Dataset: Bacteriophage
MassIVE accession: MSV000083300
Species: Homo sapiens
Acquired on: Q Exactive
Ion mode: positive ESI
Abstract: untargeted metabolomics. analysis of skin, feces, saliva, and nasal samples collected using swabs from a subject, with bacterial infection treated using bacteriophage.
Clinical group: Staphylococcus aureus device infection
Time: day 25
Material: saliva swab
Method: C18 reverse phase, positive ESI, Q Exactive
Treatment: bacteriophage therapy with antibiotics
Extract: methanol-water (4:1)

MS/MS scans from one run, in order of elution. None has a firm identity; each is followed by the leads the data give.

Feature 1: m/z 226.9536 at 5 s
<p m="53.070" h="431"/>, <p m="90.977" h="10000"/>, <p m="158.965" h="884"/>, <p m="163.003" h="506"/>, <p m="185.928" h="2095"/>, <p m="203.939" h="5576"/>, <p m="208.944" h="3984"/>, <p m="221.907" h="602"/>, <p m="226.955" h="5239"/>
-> Reads as inorganic or metal-containing ion. (p = 0.80)

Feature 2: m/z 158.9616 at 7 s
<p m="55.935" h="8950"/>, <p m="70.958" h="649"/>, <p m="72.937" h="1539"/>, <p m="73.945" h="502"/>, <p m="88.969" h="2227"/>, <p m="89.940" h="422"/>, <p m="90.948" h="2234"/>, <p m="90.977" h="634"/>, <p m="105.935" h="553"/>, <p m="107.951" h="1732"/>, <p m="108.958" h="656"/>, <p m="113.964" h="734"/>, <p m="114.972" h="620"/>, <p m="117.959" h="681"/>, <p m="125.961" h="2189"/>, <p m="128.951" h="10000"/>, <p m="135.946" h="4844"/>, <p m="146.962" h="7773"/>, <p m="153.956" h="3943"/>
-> Reads as inorganic or metal-containing ion. (p = 0.80)

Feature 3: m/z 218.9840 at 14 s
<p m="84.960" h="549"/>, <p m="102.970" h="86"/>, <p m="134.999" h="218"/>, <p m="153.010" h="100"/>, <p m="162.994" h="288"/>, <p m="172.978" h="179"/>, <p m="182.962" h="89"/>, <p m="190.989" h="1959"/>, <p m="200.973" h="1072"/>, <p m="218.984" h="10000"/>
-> Reads as inorganic or metal-containing ion. This scan alone may not settle the call. (p = 0.78)

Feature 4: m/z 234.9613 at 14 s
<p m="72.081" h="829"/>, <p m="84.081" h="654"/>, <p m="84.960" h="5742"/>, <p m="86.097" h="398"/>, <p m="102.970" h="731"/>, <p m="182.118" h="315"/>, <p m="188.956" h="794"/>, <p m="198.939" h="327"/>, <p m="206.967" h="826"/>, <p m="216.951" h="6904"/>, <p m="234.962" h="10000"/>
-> Reads as inorganic or metal-containing ion. (p = 0.80)

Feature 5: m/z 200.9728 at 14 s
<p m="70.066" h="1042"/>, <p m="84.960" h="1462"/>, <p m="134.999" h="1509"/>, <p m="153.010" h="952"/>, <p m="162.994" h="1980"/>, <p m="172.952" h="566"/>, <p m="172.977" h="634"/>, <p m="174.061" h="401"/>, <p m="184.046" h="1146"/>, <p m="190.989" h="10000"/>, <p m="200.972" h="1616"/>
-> Probably not a sample metabolite as such: calcium adduct ion, CaC8H3NO3+. (p = 0.93)

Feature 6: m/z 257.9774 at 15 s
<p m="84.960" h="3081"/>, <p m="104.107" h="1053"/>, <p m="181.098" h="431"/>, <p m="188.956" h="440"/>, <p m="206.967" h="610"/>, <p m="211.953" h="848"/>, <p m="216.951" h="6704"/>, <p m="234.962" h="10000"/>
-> Reads as inorganic or metal-containing ion. (p = 0.80)

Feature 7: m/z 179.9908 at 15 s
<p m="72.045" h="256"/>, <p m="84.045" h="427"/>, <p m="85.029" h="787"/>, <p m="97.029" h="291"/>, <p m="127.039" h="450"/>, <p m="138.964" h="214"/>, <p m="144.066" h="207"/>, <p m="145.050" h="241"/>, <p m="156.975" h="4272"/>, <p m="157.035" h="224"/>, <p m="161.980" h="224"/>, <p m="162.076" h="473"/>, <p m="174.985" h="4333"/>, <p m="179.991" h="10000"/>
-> Reads as inorganic or metal-containing ion. This scan alone may not settle the call. (p = 0.78)

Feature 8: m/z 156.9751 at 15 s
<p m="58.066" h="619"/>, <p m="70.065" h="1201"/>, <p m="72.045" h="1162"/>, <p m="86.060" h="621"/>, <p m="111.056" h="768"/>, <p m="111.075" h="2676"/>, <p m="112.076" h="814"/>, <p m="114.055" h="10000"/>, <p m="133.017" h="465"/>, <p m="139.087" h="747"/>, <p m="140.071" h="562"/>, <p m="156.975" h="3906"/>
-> Formula: undetermined. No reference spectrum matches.

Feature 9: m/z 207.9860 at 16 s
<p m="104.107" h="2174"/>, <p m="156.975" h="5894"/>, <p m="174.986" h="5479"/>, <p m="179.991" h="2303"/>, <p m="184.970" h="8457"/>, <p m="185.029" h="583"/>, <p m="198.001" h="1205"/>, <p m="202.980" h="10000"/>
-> Reads as inorganic or metal-containing ion. (p = 0.80)

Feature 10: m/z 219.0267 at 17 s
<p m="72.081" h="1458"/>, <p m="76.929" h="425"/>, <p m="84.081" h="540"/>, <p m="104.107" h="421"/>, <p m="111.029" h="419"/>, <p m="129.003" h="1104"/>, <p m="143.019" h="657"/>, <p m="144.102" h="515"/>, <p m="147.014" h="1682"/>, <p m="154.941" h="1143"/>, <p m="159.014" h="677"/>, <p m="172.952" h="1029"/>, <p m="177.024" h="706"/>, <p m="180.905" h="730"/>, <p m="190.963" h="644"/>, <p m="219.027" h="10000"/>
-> Formula: undetermined. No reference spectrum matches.

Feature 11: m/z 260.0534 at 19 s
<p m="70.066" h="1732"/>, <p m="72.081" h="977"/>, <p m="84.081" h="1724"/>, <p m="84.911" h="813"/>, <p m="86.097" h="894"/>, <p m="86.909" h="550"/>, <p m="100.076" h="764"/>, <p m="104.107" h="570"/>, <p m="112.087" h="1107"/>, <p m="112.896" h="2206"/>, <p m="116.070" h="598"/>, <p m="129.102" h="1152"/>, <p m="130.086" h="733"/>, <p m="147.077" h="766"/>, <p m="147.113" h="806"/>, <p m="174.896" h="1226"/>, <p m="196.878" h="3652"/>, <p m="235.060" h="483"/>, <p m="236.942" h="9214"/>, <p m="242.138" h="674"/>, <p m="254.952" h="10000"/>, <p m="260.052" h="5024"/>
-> Tentative composition C11H11NNaO5+. Another ion of the same compound would help confirm this. Much of the strong signal is not assigned to this ion.

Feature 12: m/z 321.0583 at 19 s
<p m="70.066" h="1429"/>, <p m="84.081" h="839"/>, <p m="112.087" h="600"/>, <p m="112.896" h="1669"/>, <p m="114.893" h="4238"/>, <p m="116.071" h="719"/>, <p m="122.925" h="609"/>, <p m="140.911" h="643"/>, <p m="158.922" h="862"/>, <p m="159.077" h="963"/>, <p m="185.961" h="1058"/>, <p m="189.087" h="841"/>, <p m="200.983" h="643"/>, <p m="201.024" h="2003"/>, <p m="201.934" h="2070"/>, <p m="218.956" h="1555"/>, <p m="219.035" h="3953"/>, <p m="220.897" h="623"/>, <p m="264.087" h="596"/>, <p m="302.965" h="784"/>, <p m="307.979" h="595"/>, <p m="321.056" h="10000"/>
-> Reads as inorganic or metal-containing ion. This scan alone may not settle the call. (p = 0.76)

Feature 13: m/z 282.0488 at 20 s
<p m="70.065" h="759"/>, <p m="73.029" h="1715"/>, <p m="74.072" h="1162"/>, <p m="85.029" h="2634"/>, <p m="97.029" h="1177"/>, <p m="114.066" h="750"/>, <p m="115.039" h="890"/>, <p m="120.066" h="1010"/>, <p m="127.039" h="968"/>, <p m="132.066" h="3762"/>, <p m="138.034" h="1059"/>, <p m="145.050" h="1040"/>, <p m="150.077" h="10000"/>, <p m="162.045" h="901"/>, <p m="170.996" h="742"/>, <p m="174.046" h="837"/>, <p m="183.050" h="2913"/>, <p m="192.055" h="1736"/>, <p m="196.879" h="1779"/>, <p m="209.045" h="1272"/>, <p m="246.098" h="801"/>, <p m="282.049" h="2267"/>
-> By mass alone: 150.077 C6H8N5+, 132.066 C5H10NO3+, 127.039 C6H7O3+, 120.066 C4H10NO3+, 115.039 C5H7O3+, 114.066 C4H8N3O+, 97.029 C5H5O2+, 85.029 C4H5O2+, 74.072 C2H8N3+, 73.029 C3H5O2+, 70.065 C4H8N+. Formula: undetermined. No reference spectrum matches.

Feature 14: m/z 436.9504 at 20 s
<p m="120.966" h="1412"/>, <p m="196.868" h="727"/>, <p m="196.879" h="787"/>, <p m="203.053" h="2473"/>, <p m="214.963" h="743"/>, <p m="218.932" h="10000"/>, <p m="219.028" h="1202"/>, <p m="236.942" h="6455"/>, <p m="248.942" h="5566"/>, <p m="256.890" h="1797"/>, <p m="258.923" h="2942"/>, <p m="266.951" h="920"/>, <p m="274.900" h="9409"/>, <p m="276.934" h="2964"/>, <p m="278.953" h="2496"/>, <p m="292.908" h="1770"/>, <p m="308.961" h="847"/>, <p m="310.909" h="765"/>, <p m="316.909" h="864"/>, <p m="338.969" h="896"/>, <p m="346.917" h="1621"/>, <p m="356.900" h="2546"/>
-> Reads as inorganic or metal-containing ion. (p = 0.80)

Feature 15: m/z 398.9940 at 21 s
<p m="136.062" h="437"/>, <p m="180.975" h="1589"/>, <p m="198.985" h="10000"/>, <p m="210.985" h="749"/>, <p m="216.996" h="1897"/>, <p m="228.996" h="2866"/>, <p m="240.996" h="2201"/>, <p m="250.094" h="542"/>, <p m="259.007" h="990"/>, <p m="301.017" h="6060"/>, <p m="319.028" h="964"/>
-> Neutral losses: H3PO4 to 301.017. Tentative formulas, best first: C9H13NaO14P+, score 0.46. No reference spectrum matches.

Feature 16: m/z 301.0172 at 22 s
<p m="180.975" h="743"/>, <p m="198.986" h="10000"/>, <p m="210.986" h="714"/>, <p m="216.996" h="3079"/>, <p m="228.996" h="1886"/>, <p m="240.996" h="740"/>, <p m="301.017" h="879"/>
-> Reads as inorganic or metal-containing ion. This scan alone may not settle the call. (p = 0.55)

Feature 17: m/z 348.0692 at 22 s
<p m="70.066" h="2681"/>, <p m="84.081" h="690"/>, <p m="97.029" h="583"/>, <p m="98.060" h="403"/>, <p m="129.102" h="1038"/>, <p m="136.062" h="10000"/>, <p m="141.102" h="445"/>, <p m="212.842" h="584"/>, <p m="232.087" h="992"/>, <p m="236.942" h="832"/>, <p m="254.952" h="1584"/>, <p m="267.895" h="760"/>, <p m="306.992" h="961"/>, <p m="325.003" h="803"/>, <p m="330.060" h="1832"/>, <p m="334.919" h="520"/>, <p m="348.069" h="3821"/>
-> Neutral losses: H2O to 330.060. By mass alone: 136.062 C5H6N5+, 129.102 C6H13N2O+, 97.029 C5H5O2+, 84.081 C5H10N+, 70.066 C4H8N+. Tentative formulas, best first: C10H15N5O7P+, score 0.13. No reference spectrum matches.

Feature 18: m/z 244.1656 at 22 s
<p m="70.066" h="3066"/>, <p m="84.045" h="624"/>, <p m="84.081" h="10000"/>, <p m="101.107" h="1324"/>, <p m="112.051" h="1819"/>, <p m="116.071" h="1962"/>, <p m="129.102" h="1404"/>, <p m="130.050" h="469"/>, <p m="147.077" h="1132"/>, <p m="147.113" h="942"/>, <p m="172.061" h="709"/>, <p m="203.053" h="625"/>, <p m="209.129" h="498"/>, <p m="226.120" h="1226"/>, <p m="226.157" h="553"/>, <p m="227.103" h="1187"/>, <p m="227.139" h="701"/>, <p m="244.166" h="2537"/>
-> Tentatively Lysylproline, NCCCCC(N)C(=O)N1CCCC1C(=O)O or a related isomer (C11H21N3O3, [M+H]+). Likely class: Carboxylic acids and derivatives. (p = 0.66).
Structure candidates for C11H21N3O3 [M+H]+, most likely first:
Lysylproline, NCCCCC(N)C(=O)N1CCCC1C(=O)O 0.66
not listed 0.34
Peak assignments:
m/z 244.166 C11H22N3O3+ (precursor)
m/z 227.139 C11H19N2O3+ (NH3 lost)
m/z 209.129 C11H17N2O2+ (H2O + NH3 lost)
m/z 147.113 C6H15N2O2+ (C5H7NO lost)
m/z 147.077 C5H11N2O3+ (C6H11N lost)
m/z 130.050 C5H8NO3+ (C6H14N2 lost)
m/z 129.102 C6H13N2O+ (C5H9NO2 lost)
m/z 116.071 C5H10NO2+ (C6H12N2O lost)
m/z 112.051 C4H6N3O+ (C7H16O2 lost)
m/z 101.107 C5H13N2+ (C6H9NO3 lost)
m/z 84.081 C5H10N+ (C6H12N2O3 lost)
m/z 84.045 C4H6NO+ (C7H16N2O2 lost)
m/z 70.066 C4H8N+ (C7H14N2O3 lost)

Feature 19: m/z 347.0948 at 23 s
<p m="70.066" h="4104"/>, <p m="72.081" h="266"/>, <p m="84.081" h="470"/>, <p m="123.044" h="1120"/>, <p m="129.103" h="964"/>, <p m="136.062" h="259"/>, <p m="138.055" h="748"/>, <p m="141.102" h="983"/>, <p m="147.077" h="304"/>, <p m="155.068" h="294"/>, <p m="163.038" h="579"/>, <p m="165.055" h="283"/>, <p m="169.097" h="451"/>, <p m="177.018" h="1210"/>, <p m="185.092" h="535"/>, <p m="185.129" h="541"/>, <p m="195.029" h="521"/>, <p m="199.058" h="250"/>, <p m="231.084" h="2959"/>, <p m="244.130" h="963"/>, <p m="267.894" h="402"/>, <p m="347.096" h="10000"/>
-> By mass alone: 169.097 C8H13N2O2+, 147.077 C5H11N2O3+, 141.102 C7H13N2O+, 138.055 C7H8NO2+, 136.062 C5H6N5+, 129.103 C6H13N2O+, 123.044 C7H7O2+, 84.081 C5H10N+, 72.081 C4H10N+, 70.066 C4H8N+. Tentative formulas, best first: C10H15N6O8+, score 0.12. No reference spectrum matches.

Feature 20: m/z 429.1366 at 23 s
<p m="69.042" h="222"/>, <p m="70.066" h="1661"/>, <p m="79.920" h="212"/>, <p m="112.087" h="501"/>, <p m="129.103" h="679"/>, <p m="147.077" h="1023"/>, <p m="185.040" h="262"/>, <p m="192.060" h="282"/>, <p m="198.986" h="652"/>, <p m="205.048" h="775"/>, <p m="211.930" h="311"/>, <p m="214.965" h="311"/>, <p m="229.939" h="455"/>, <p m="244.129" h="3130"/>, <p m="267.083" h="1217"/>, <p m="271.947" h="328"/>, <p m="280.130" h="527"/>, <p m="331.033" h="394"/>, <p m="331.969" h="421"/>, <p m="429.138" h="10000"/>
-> Neutral losses: C6H10O5 to 267.083. By mass alone: 147.077 C5H11N2O3+, 129.103 C6H13N2O+, 112.087 C5H10N3+, 70.066 C4H8N+. Tentative formulas, best first: C15H21N6O9+, score 0.18. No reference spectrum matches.

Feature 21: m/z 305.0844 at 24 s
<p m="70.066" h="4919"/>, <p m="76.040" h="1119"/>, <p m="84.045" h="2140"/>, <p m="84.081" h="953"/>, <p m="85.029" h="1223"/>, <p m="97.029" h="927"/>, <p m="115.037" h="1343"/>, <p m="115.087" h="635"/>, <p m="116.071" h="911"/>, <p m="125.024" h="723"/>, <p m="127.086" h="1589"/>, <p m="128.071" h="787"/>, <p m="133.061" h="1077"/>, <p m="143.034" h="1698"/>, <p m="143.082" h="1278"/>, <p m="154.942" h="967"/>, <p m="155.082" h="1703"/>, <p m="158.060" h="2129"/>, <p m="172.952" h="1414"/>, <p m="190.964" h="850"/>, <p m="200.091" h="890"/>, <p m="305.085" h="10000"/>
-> By mass alone: 155.082 C7H11N2O2+, 143.082 C6H11N2O2+, 128.071 C6H10NO2+, 125.024 C6H5O3+, 116.071 C5H10NO2+, 115.087 C5H11N2O+, 97.029 C5H5O2+, 85.029 C4H5O2+, 84.081 C5H10N+, 84.045 C4H6NO+, 76.040 C2H6NO2+, 70.066 C4H8N+. Formula: undetermined. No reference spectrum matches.

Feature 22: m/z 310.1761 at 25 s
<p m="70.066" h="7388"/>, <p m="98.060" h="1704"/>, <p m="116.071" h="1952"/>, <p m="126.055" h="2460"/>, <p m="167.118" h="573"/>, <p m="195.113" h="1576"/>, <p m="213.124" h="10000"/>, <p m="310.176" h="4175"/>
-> [M+H]+ of C15H23N3O4; probably Pro-Pro-Pro, O=C(O)C1CCCN1C(=O)C1CCCN1C(=O)C1CCCN1 or a near isomer. Likely class: Polypeptides. (p = 0.79).
Structure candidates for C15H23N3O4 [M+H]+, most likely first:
Pro-Pro-Pro, O=C(O)C1CCCN1C(=O)C1CCCN1C(=O)C1CCCN1 0.79
not listed 0.21
Peak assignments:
m/z 310.176 C15H24N3O4+ (precursor)
m/z 213.124 C10H17N2O3+ (C5H7NO lost)
m/z 195.113 C10H15N2O2+ (C5H9NO2 lost)
m/z 167.118 C9H15N2O+ (C6H9NO3 lost)
m/z 126.055 C6H8NO2+ (C9H16N2O2 lost)
m/z 116.071 C5H10NO2+ (C10H14N2O2 lost)
m/z 98.060 C5H8NO+
m/z 70.066 C4H8N+
